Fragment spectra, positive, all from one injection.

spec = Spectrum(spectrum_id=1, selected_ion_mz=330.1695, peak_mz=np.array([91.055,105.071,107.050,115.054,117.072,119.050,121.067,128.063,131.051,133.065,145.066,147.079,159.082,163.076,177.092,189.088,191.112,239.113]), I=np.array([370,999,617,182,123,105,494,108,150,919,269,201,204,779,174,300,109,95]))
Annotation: Tentatively c1cc(OCC2CO2)ccc1Cc1ccc(OCC2CO2)cc1 or a related isomer (C19H20O4, [M+NH4]+). Confidence 0.56. Observed at 593 s.
Peaks:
  91.055: C7H7+
  105.071: C8H9+
  107.050: C7H7O+
  115.054: C9H7+
  119.050: C8H7O+
  131.051: C9H7O+
  133.065: C9H9O+
  145.066: C10H9O+
  147.079: C10H11O+
  163.076: C10H11O2+
  177.092: C11H13O2+
Possible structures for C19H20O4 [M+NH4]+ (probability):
  c1cc(OCC2CO2)ccc1Cc1ccc(OCC2CO2)cc1 0.30
  c1ccc(OCC2CO2)c(Cc2ccccc2OCC2CO2)c1 0.12
  c1ccc(OCC2CO2)c(Cc2ccc(OCC3CO3)cc2)c1 0.07
  not listed 0.51

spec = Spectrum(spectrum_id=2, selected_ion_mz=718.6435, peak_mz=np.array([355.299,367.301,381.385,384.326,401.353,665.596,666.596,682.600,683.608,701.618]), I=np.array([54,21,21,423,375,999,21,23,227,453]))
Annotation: Likely formula C44H80N2O4 ([M+NH4]+, ion C44H84N3O4+). Confidence 0.72. Observed at 593 s.
Peaks:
  401.353: C26H45N2O+
  665.596: C44H77N2O2+ (2 H2O + NH3 lost)
  683.608: C44H79N2O3+ (H2O + NH3 lost)
  701.618: C44H81N2O4+ (NH3 lost)
Possible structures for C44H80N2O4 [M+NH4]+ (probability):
  CCCCCCC(O)CCCCCCCCCCC(=O)NCc1cccc(CNC(=O)CCCCCCCCCCC(O)CCCCCC)c1 0.30
  CCCCCCC(O)CCCCCCCCCCC(=O)NCc1ccc(CNC(=O)CCCCCCCCCCC(O)CCCCCC)cc1 0.08
  not listed 0.62

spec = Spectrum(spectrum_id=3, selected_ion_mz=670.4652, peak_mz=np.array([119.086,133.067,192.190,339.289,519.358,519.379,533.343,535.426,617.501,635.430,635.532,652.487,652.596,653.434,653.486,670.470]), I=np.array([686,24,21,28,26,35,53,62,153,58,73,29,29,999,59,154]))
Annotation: Tentative composition C40H64NO7+. Confidence 0.58. Observed at 594 s.
Peaks:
  119.086: C9H11+
  533.343: C31H49O7+
  635.430: C40H59O6+ (H2O + NH3 lost)
  653.434: C40H61O7+ (NH3 lost)
  670.470: C40H64NO7+ precursor

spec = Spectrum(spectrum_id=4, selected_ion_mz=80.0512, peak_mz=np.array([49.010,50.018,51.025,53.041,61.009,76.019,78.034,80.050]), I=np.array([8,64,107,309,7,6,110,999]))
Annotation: Ion formula C5H6N+; adduct and structure open. Observed at 595 s.

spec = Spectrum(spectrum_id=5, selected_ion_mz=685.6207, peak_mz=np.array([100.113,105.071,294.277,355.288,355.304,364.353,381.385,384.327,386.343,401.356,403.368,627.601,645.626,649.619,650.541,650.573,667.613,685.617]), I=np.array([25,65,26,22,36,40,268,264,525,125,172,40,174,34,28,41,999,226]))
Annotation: Likely formula C44H80N2O3 ([M+H]+, ion C44H81N2O3+). Confidence 0.85. Observed at 595 s.
Peaks:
  105.071: C8H9+
  381.385: C24H49N2O+
  384.327: C26H42NO+
  386.343: C26H44NO+
  401.356: C26H45N2O+
  403.368: C26H47N2O+
  627.601: C43H79O2+ (CH2N2O lost)
  667.613: C44H79N2O2+ (H2O lost)
  685.617: C44H81N2O3+ precursor
Possible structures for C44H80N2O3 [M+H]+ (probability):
  CCCCCCCCCCCCCCCCCC(=O)NCc1cccc(CNC(=O)CCCCCCCCCCC(O)CCCCCC)c1 0.23
  CCCCCCCCCCCCCCCCCC(=O)NCc1cccc(CNC(=O)CCCCCCCCCCCCCCCCCO)c1 (in silico) 0.03
  not listed 0.74

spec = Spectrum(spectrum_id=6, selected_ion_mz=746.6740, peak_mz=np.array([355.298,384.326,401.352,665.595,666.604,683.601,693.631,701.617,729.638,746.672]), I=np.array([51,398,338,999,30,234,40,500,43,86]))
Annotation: Tentative composition C46H88N3O4+. Another ion of the same compound would help confirm this. Confidence 0.68. Observed at 595 s.
Peaks:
  401.352: C26H45N2O+
  665.595: C44H77N2O2+ (C2H11NO2 lost)
  693.631: C46H81N2O2+ (2 H2O + NH3 lost)
  701.617: C44H81N2O4+ (C2H7N lost)
  746.672: C46H88N3O4+ precursor

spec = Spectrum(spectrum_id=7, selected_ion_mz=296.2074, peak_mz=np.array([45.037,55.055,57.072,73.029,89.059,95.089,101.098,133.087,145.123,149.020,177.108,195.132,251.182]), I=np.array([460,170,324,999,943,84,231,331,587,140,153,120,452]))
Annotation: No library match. Candidate ion formulas, none certain: C13H30NO6+ (49% of fragment height). By mass alone: 89.059 C4H9O2+, 73.029 C3H5O2+, 55.055 C4H7+. Commonly read as 89.059 (polyethylene glycol unit), though other structures fit. Observed at 596 s.

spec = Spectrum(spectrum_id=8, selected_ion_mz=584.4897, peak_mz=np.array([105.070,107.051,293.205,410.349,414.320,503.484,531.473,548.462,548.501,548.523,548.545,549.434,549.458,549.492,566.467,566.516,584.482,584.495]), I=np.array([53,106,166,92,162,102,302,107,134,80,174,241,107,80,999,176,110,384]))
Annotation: Tentative composition C34H66NO6+. This scan alone may not settle the call. Much of the strong signal is not assigned to this ion. Observed at 597 s.

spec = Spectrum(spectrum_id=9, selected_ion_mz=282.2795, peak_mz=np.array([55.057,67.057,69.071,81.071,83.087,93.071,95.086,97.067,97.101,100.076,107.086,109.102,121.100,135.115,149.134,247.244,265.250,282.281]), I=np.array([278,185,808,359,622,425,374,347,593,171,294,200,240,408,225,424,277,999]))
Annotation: A weak lead: FA 18:1 amide, C18H35NO, [M+H]+. Confidence 0.59. Observed at 597 s.
Peaks:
  69.071: C5H9+
  81.071: C6H9+
  83.087: C6H11+
  93.071: C7H9+
  95.086: C7H11+
  97.101: C7H13+
  100.076: C5H10NO+
  107.086: C8H11+
  109.102: C8H13+
  121.100: C9H13+
  135.115: C10H15+
  149.134: C11H17+
  247.244: C18H31+ (H2O + NH3 lost)
  265.250: C18H33O+ (NH3 lost)
  282.281: C18H36NO+ precursor

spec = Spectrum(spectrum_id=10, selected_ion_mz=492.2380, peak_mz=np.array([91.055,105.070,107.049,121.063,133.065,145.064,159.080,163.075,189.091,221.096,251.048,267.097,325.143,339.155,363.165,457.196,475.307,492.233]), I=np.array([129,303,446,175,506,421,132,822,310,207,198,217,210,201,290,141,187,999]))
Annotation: Ion formula C29H34NO6+; adduct and structure open. This scan alone may not settle the call. Confidence 0.93. Observed at 597 s.
Peaks:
  91.055: C7H7+
  105.070: C8H9+
  107.049: C7H7O+
  121.063: C8H9O+
  133.065: C9H9O+
  145.064: C10H9O+
  159.080: C11H11O+
  163.075: C10H11O2+
  189.091: C12H13O2+
  221.096: C16H13O+
  325.143: C20H21O4+
  457.196: C29H29O5+ (H2O + NH3 lost)
  492.233: C29H34NO6+ precursor

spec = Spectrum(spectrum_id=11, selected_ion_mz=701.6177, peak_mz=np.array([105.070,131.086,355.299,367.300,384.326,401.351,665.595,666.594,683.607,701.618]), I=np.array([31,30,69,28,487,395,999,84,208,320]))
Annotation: Tentatively CCCCCCC(O)CCCCCCCCCCC(=O)NCc1cccc(CNC(=O)CCCCCCCCCCC(O)CCCCCC)c1 or a related isomer (C44H80N2O4, [M+H]+). Confidence 0.55. Observed at 597 s.
Peaks:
  384.326: C26H42NO+
  401.351: C26H45N2O+
  665.595: C44H77N2O2+ (2 H2O lost)
  683.607: C44H79N2O3+ (H2O lost)
  701.618: C44H81N2O4+ precursor
Possible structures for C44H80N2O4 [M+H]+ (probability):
  CCCCCCC(O)CCCCCCCCCCC(=O)NCc1cccc(CNC(=O)CCCCCCCCCCC(O)CCCCCC)c1 0.55
  CCCCCCC(O)CCCCCCCCCCC(=O)NCc1ccc(CNC(=O)CCCCCCCCCCC(O)CCCCCC)cc1 0.05
  not listed 0.40

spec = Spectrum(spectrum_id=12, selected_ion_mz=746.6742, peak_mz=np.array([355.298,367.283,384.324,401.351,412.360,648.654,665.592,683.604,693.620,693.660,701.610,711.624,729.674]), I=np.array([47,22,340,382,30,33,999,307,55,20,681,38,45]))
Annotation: Tentative composition C46H88N3O4+. Another ion of the same compound would help confirm this. Confidence 0.66. Observed at 598 s.
Peaks:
  401.351: C26H45N2O+
  665.592: C44H77N2O2+ (C2H11NO2 lost)
  683.604: C44H79N2O3+ (C2H9NO lost)

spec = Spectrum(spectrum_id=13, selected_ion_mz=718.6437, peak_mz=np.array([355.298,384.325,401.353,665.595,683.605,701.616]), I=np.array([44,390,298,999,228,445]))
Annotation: Likely formula C44H80N2O4 ([M+NH4]+, ion C44H84N3O4+). Confidence 0.72. Observed at 599 s.
Peaks:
  401.353: C26H45N2O+
  665.595: C44H77N2O2+ (2 H2O + NH3 lost)
  683.605: C44H79N2O3+ (H2O + NH3 lost)
  701.616: C44H81N2O4+ (NH3 lost)
Possible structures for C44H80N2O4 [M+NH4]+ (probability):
  CCCCCCC(O)CCCCCCCCCCC(=O)NCc1cccc(CNC(=O)CCCCCCCCCCC(O)CCCCCC)c1 0.30
  CCCCCCC(O)CCCCCCCCCCC(=O)NCc1ccc(CNC(=O)CCCCCCCCCCC(O)CCCCCC)cc1 0.08
  not listed 0.62

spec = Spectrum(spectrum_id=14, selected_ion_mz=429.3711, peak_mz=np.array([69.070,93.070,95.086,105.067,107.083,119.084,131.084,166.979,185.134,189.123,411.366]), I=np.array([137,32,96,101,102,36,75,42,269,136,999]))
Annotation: Likely formula C29H48O2 ([M+H]+, ion C29H49O2+). Class: Steroids and steroid derivatives. Confidence 0.88. Observed at 600 s.
Peaks:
  69.070: C5H9+
  95.086: C7H11+
  131.084: C10H11+
  185.134: C14H17+
  411.366: C29H47O+ (H2O lost)
Possible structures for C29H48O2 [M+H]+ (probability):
  CC(C)CCCC(C)C1CCC2C3C(=O)C=C4C(C)(C)C(O)CCC4(C)C3CCC12C 0.32
  CCC(CCC(C)C1CCC2C3C(=O)C=C4CC(O)CCC4(C)C3CCC12C)C(C)C 0.09
  CC(C)CCCC(C)C1C(O)CC2C3=CC=C4C(C)(C)C(O)CCC4(C)C3CCC21C 0.07
  CC(C)CCCC(C)C1CCC2(C)C3=C(CCC12C)C1(C)CCC(O)C(C)C1CC3=O 0.06
  6alpha-hydroxystigmast-4-en-3-one, CCC(CCC(C)C1CCC2C3CC(O)C4=CC(=O)CCC4(C)C3CCC12C)C(C)C 0.05
  not listed 0.41

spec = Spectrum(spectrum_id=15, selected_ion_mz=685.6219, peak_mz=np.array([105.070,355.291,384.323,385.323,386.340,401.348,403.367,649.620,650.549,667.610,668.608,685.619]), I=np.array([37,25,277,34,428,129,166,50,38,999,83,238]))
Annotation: Likely formula C44H80N2O3 ([M+H]+, ion C44H81N2O3+). Confidence 0.87. Observed at 602 s.
Peaks:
  384.323: C26H42NO+
  386.340: C26H44NO+
  401.348: C26H45N2O+
  403.367: C26H47N2O+
  667.610: C44H79N2O2+ (H2O lost)
  685.619: C44H81N2O3+ precursor
Possible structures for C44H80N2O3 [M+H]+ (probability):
  CCCCCCCCCCCCCCCCCC(=O)NCc1cccc(CNC(=O)CCCCCCCCCCC(O)CCCCCC)c1 0.23
  CCCCCCCCCCCCCCCCCC(=O)NCc1cccc(CNC(=O)CCCCCCCCCCCCCCCCCO)c1 (in silico) 0.03
  not listed 0.74

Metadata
Source given for the study: unidentified soil organisms
Acquired on: TripleTOF 5600
Study design: Untargeted metabolomics of soil samples was used to study how soil metabolites change under different nitrogen deposition conditions.
Method: positive mode, TripleTOF 5600
Material: soil
Dataset: Nitrogen deposition soil samples
Keywords: untargeted soil metabolomics
Repository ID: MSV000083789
